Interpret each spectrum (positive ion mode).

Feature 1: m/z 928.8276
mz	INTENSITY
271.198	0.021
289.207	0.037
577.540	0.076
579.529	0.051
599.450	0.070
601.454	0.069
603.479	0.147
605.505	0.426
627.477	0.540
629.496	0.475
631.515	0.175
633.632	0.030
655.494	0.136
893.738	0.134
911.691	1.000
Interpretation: Ion formula probably C59H110NO6+. Some main peaks are unassigned, so the spectrum may be mixed. RT 28.1 min.

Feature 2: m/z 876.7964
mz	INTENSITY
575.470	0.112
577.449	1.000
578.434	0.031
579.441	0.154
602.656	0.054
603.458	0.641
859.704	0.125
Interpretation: Ion formula probably C55H106NO6+. This scan alone may not settle the call. Some main peaks are unassigned, so the spectrum may be mixed. RT 28.3 min.

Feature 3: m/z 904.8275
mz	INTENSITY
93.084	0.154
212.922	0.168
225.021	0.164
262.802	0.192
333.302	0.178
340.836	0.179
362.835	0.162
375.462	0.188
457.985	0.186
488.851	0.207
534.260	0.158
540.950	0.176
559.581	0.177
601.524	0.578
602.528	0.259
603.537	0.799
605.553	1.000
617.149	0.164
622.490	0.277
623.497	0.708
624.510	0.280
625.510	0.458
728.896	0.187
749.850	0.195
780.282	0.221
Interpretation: Ion formula probably C57H110NO6+. RT 28.3 min.

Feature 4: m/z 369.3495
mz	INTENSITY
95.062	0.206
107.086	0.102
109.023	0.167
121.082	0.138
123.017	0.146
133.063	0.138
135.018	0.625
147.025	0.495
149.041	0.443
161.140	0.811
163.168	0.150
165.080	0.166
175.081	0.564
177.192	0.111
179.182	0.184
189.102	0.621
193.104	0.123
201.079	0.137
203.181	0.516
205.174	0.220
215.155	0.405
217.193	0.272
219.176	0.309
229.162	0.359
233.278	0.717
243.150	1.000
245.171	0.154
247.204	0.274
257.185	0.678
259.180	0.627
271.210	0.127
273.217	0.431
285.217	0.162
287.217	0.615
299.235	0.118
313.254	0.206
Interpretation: Ion formula probably C27H45+. This scan alone may not settle the call. Some main peaks are unassigned, so the spectrum may be mixed. RT 27.9 min.

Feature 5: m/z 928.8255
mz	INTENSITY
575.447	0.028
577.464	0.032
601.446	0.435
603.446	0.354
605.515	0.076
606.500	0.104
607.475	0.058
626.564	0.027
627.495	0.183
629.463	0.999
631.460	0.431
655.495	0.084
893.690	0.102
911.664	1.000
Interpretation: Ion formula probably C59H110NO6+. This scan alone may not settle the call. Some main peaks are unassigned, so the spectrum may be mixed. RT 27.9 min.

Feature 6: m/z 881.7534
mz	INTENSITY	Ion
577.534	0.111
578.552	0.022
579.554	0.032
580.565	0.051
581.569	0.041
599.521	1.000	C36H71O6+
600.501	0.065
603.550	0.081
606.568	0.029
607.591	0.023
625.535	0.723	C36H74NaO6+
626.573	0.043
Interpretation: Likely formula C55H102O6 ([M+Na]+, ion C55H102NaO6+). This scan alone may not settle the call. (p = 0.90). RT 27.9 min.

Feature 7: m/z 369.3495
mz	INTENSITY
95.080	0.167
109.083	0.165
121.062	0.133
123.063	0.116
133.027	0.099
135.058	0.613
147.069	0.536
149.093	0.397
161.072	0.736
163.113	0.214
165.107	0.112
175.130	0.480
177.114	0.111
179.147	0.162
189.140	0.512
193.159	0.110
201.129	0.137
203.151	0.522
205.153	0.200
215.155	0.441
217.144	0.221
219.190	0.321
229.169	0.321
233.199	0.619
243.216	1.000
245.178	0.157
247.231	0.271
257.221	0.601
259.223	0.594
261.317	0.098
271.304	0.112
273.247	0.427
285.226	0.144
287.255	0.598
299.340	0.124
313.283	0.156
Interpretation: Ion formula probably C27H45+. This scan alone may not settle the call. Some main peaks are unassigned, so the spectrum may be mixed. RT 28.1 min.

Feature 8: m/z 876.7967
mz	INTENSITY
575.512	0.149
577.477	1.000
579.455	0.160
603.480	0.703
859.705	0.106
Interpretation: The ion is C55H106NO6+. This scan alone may not settle the call. Some main peaks are unassigned, so the spectrum may be mixed. RT 27.9 min.

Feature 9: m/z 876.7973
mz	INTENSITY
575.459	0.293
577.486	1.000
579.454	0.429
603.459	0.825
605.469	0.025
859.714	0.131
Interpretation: Ion formula probably C55H106NO6+. RT 28.1 min.

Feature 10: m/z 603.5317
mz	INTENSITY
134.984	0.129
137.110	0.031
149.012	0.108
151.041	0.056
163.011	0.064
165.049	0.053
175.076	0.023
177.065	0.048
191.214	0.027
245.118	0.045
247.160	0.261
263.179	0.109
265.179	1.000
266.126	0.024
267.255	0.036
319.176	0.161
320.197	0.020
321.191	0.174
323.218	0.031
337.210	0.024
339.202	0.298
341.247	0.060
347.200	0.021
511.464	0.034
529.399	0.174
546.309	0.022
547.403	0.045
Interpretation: Ion formula probably C39H71O4+. RT 27.9 min.

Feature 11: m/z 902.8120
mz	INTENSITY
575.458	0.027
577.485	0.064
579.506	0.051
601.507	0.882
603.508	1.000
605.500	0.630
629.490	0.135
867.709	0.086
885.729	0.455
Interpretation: Ion formula probably C57H108NO6+. Some main peaks are unassigned, so the spectrum may be mixed. RT 28.1 min.

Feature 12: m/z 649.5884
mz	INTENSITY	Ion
95.085	0.088	C7H11+
97.101	0.033	C7H13+
107.085	0.033	C8H11+
109.101	0.080	C8H13+
121.101	0.043	C9H13+
123.117	0.052	C9H15+
135.117	0.059	C10H15+
137.132	0.038	C10H17+
149.132	0.055	C11H17+
151.148	0.033	C11H19+
161.132	0.034	C12H17+
163.148	0.043	C12H19+
189.164	0.034	C14H21+
205.195	0.038	C15H25+
219.211	0.035	C16H27+
259.242	0.033	C19H31+
287.273	0.036	C21H35+
301.289	0.058	C22H37+
307.263	0.038	C20H35O2+
313.288	0.050	C23H37+
319.263	0.098	C21H35O2+
321.279	0.085	C21H37O2+
327.304	0.053	C24H39+
329.320	0.042	C24H41+
333.279	0.110	C22H37O2+
341.320	0.059	C25H41+
347.294	0.066	C23H39O2+
361.310	0.132	C24H41O2+
373.310	0.123	C25H41O2+
375.326	0.042	C25H43O2+
387.325	0.081	C26H43O2+
401.341	0.034	C27H45O2+
415.357	0.041	C28H47O2+
427.357	0.035	C29H47O2+
441.372	0.080	C30H49O2+
649.591	1.000	C45H77O2+ (precursor)
Interpretation: A weak lead: CE 18:2, C45H76O2, [M+H]+. (p = 0.51). RT 28.2 min.

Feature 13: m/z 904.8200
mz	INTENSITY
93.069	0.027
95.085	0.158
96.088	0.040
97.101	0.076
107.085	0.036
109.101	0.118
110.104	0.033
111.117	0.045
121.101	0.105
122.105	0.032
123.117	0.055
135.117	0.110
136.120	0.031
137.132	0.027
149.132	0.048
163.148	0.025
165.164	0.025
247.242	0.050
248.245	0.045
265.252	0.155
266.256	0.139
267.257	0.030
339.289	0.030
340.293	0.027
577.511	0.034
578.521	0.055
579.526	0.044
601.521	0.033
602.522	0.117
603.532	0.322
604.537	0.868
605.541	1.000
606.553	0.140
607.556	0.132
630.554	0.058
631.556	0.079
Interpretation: The ion is C57H108NO6+. What was isolated is the M+2 isotope of that ion. RT 27.9 min.

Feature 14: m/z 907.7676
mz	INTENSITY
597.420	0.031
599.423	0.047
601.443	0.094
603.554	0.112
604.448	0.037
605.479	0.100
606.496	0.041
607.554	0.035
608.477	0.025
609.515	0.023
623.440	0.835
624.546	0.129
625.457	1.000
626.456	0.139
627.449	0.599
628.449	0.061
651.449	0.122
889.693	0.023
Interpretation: The ion is C57H104NaO6+. This scan alone may not settle the call. RT 28.0 min.

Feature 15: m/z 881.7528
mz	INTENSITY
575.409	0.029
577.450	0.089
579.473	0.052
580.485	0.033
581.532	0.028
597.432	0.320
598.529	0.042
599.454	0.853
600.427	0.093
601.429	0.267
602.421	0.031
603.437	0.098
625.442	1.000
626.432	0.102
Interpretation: The ion is C55H102NaO6+. This scan alone may not settle the call. Some main peaks are unassigned, so the spectrum may be mixed. RT 28.0 min.

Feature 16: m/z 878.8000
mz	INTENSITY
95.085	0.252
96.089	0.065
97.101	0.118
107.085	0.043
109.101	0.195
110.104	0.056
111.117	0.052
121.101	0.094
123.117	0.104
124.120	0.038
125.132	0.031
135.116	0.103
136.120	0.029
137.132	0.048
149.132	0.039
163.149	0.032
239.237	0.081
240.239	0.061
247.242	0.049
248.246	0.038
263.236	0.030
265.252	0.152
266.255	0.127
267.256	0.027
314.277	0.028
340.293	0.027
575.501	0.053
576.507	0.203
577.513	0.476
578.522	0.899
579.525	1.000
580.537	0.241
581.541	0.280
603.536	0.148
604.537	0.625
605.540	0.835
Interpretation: Fragments with one fitting formula: 135.116 C10H15+, 123.117 C9H15+, 121.101 C9H13+, 111.117 C8H15+, 109.101 C8H13+, 97.101 C7H13+, 95.085 C7H11+. RT 28.0 min.

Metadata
Sample origin: Homo sapiens
Instrument: LTQ Velos ETD
This injection: clinical group: undiagnosed disease network participant (proband or relative); material: blood plasma; method: LC-MS/MS lipidomics positive mode
Study: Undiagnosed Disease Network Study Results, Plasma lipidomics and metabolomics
